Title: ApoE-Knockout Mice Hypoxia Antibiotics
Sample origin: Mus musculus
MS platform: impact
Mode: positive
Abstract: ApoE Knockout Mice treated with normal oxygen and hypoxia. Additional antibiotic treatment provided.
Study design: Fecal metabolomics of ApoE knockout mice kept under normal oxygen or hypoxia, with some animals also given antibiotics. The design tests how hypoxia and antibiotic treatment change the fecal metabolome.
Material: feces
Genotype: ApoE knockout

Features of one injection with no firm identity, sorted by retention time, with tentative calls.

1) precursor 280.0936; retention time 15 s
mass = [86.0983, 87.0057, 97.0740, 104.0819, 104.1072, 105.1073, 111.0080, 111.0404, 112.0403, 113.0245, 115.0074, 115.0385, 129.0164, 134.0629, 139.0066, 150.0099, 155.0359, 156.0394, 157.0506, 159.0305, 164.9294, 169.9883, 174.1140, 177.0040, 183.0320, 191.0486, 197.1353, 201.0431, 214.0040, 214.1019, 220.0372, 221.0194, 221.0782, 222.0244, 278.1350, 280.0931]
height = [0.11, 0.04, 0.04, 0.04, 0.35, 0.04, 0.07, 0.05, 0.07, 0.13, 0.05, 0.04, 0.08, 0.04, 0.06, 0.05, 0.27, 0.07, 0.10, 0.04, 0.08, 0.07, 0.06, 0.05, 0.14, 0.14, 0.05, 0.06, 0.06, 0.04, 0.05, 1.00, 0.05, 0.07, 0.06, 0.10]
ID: Tentatively Glycero-3-phosphocholine, C[N+](C)(C)CCOP(=O)([O-])OCC(O)CO (C8H20NO6P, [M+Na]+). Class: Glycerophospholipids.
Chance of each structure for C8H20NO6P [M+Na]+: Glycero-3-phosphocholine, C[N+](C)(C)CCOP(=O)([O-])OCC(O)CO: 58% | beta-glycerylphosphocholine, C[N+](C)(C)CCOP(=O)([O-])OC(CO)CO: 9% | none of these: 33%
Assigned peaks: m/z 280.0931 C8H20NNaO6P+ precursor | m/z 221.0194 C5H11NaO6P+ (loss of C3H9N) | m/z 220.0372 C5H12NNaO5P+ (loss of C3H8O) | m/z 191.0486 C7H12O4P+ (loss of CH8NNaO2) | m/z 174.1140 C8H16NO3+ | m/z 113.0245 C5H5O3+ | m/z 112.0403 C5H6NO2+ | m/z 111.0404 C4H8NaO2+ | m/z 111.0080 C5H3O3+ | m/z 104.1072 C5H14NO+ | m/z 87.0057 CH4NaO3+ | m/z 86.0983 C5H12N+

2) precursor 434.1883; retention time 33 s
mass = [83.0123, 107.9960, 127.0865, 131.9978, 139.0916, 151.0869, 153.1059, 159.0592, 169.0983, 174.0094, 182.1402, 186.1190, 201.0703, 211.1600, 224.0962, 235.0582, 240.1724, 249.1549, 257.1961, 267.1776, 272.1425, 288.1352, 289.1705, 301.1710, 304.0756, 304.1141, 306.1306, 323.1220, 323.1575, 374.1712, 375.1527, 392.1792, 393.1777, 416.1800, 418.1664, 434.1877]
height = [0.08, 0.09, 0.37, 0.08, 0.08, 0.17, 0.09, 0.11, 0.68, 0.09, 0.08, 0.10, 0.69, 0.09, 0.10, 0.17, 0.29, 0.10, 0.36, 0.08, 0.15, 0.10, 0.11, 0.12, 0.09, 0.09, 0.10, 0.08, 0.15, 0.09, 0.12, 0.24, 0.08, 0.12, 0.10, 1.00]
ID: C17H32N5O4S2+; most likely C17H31N5O4S2 as [M+H]+. No structure assigned. A better scan would help confirm this.
Assigned peaks: m/z 434.1877 C17H32N5O4S2+ precursor | m/z 416.1800 C17H30N5O3S2+ (loss of H2O) | m/z 392.1792 C15H30N5O3S2+ (loss of C2H2O) | m/z 375.1527 C15H27N4O3S2+ (loss of C2H5NO) | m/z 374.1712 C15H28N5O2S2+ (loss of C2H4O2) | m/z 323.1220 C11H23N4O3S2+ | m/z 301.1710 C13H25N4O2S+ | m/z 289.1705 C12H25N4O2S+ | m/z 240.1724 C12H22N3O2+ | m/z 182.1402 C8H16N5+ | m/z 169.0983 C8H13N2O2+ | m/z 159.0592 C6H11N2OS+ | m/z 151.0869 C8H11N2O+ | m/z 127.0865 C6H11N2O+ | m/z 83.0123 C4H3O2+

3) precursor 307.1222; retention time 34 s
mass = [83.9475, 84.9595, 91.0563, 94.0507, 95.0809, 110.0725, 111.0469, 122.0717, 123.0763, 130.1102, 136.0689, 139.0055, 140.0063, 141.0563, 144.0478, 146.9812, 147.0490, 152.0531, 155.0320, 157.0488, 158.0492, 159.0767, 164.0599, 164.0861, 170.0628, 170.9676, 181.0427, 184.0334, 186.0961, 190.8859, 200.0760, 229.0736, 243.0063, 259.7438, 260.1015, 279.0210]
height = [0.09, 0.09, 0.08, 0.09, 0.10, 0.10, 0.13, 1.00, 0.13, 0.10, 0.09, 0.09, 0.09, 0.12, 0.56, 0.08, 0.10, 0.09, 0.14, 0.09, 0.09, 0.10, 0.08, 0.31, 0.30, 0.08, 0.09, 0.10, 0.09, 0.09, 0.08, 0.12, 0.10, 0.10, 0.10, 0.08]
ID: C14H19N4O2S+; most likely C14H18N4O2S as [M+H]+. No structure assigned. A better scan would help confirm this.
Chance of each structure for C14H19N4O2S [M]+: CC(=O)OCCc1sc[n+](Cc2cnc(C)nc2N)c1C: 7% | CC(=O)Nc1ccc(C[n+]2csc(CCO)c2C)c(N)n1: 6% | none of these: 87%
Assigned peaks: m/z 229.0736 C11H9N4O2+ (loss of C3H10S) | m/z 200.0760 C9H14NO2S+ | m/z 186.0961 C9H16NOS+ | m/z 181.0427 C8H9N2OS+ | m/z 170.0628 C8H12NOS+ | m/z 164.0861 C5H14N3OS+ | m/z 152.0531 C8H10NS+ | m/z 147.0490 C6H11O2S+ | m/z 144.0478 C6H10NOS+ | m/z 122.0717 C6H8N3+ | m/z 110.0725 C5H8N3+ | m/z 91.0563 C4H11S+

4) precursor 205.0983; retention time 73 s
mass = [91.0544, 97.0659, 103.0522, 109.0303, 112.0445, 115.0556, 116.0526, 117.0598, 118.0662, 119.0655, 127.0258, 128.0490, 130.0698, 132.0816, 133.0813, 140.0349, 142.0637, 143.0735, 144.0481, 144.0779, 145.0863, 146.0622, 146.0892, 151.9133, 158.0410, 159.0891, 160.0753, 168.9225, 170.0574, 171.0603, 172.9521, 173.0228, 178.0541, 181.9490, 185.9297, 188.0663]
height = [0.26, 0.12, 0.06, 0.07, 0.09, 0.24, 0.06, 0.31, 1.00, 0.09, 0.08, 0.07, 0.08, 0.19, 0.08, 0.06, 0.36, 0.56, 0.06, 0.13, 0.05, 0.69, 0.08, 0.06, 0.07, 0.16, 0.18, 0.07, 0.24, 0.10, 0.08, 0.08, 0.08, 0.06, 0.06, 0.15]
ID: C11H13N2O2+; most likely C11H12N2O2 as [M+H]+. No structure assigned. A better scan would help confirm this.
Chance of each structure for C11H12N2O2 [M+H]+: Tryptophan, NC(Cc1c[nH]c2ccccc12)C(=O)O: 30% | none of these: 70%
Assigned peaks: m/z 160.0753 C10H10NO+ (loss of CH3NO) | m/z 132.0816 C9H10N+ (loss of C2H3NO2) | m/z 128.0490 C9H6N+ (loss of C2H7NO2) | m/z 118.0662 C8H8N+ (loss of C3H5NO2) | m/z 115.0556 C9H7+ (loss of C2H6N2O2) | m/z 109.0303 C6H5O2+ (loss of C5H8N2) | m/z 103.0522 C3H7N2O2+ | m/z 97.0659 C6H9O+ | m/z 91.0544 C7H7+

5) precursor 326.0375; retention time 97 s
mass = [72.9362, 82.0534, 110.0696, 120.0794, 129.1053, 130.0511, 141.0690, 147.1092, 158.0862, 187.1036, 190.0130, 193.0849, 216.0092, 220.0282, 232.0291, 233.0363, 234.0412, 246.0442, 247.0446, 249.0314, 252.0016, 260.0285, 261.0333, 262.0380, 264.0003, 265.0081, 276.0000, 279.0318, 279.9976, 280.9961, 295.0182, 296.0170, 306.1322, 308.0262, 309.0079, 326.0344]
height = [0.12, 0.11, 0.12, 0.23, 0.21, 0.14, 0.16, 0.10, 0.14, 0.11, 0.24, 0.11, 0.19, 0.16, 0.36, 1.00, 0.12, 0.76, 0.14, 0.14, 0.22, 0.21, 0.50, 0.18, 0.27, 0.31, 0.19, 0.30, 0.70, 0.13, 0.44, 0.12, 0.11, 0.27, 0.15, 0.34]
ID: Likely Urothion, CSc1c(C(O)CO)sc2nc3nc(N)[nH]c(=O)c3nc12 (C11H11N5O3S2, [M+H]+). Class: Pteridines and derivatives.
Chance of each structure for C11H11N5O3S2 [M+H]+: Urothion, CSc1c(C(O)CO)sc2nc3nc(N)[nH]c(=O)c3nc12: 74% | none of these: 26%
Assigned peaks: m/z 308.0262 C11H10N5O2S2+ (loss of H2O) | m/z 279.9976 C9H6N5O2S2+ (loss of C2H6O) | m/z 276.0000 C10H6N5OS2+ (loss of CH6O2) | m/z 264.0003 C9H6N5OS2+ from *c1sc2nc3nc(N)[nH]c(=O)c3nc2c1SC | m/z 260.0285 C7H10N5O2S2+ (loss of C4H2O) | m/z 252.0016 C8H6N5OS2+ (loss of C3H6O2) | m/z 246.0442 C10H8N5OS+ (loss of CH4O2S) | m/z 232.0291 C9H6N5OS+ (loss of C2H6O2S) | m/z 220.0282 C8H6N5OS+ | m/z 130.0511 C5H8NO3+

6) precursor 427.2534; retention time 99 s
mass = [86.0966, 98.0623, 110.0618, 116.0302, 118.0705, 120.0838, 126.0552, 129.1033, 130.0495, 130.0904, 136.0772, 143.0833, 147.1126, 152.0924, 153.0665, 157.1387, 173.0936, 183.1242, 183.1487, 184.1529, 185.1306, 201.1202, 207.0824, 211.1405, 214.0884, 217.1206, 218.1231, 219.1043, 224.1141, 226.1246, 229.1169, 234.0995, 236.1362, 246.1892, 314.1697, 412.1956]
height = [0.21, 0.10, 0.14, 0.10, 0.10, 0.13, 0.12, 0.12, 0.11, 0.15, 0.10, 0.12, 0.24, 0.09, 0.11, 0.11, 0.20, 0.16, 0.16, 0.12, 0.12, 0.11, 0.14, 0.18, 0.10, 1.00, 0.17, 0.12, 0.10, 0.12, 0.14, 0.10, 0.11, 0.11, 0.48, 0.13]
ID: Best ion formula, uncertain: C20H35N4O6+. A better scan would help confirm this.
Assigned peaks: m/z 314.1697 C14H24N3O5+ | m/z 234.0995 C9H16NO6+ | m/z 226.1246 C15H16NO+ | m/z 224.1141 C8H18NO6+ | m/z 217.1206 C9H17N2O4+ | m/z 214.0884 C13H12NO2+ | m/z 211.1405 C6H19N4O4+ | m/z 207.0824 C15H11O+ | m/z 185.1306 C9H17N2O2+ | m/z 183.1487 C10H19N2O+ | m/z 183.1242 C8H15N4O+ | m/z 173.0936 C7H13N2O3+ | m/z 153.0665 C7H9N2O2+ | m/z 152.0924 C5H14NO4+ | m/z 147.1126 C6H15N2O2+ | m/z 143.0833 C6H11N2O2+ | m/z 136.0772 C8H10NO+ | m/z 130.0495 C5H8NO3+ | m/z 129.1033 C6H13N2O+ | m/z 126.0552 C6H8NO2+ | m/z 110.0618 C6H8NO+ | m/z 86.0966 C5H12N+

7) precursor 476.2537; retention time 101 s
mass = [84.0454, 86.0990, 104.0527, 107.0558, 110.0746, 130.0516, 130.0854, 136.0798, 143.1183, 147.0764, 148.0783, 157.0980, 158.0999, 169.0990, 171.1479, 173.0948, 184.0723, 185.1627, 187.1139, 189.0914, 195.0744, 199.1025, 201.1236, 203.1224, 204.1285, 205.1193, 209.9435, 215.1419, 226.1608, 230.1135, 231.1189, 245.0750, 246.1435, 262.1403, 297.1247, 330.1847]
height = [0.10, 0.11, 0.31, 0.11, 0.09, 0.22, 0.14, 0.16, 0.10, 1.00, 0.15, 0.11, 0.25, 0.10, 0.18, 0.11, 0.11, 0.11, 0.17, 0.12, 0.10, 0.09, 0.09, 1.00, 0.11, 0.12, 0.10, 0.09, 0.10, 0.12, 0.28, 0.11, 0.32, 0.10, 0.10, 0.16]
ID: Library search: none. No confident formula. Fragments with one fitting formula: 84.0454 C4H6NO+.

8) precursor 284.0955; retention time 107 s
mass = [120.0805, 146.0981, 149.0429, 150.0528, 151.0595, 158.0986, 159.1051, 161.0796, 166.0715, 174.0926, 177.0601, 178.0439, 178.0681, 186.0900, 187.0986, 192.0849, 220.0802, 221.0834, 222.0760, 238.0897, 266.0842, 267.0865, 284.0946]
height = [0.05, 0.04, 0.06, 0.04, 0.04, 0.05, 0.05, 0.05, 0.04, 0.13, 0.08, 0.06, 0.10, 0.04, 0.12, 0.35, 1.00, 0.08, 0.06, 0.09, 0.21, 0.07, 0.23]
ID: C13H18NO4S+; most likely C13H17NO4S as [M+H]+. No structure assigned.
Assigned peaks: m/z 284.0946 C13H18NO4S+ precursor | m/z 266.0842 C13H16NO3S+ (loss of H2O) | m/z 238.0897 C12H16NO2S+ (loss of CH2O2) | m/z 222.0760 C11H12NO4+ (loss of C2H6S) | m/z 220.0802 C12H14NOS+ (loss of CH2O2 + H2O) | m/z 192.0849 C11H14NS+ (loss of C2H4O4) | m/z 187.0986 C9H15O4+ (loss of C4H3NS) | m/z 186.0900 C12H12NO+ (loss of CH6O3S) | m/z 178.0681 C10H12NS+ | m/z 177.0601 C7H13O3S+ | m/z 174.0926 C11H12NO+ | m/z 161.0796 C7H13O4+ | m/z 151.0595 C9H11S+ | m/z 149.0429 C9H9S+ | m/z 146.0981 C10H12N+ | m/z 120.0805 C8H10N+
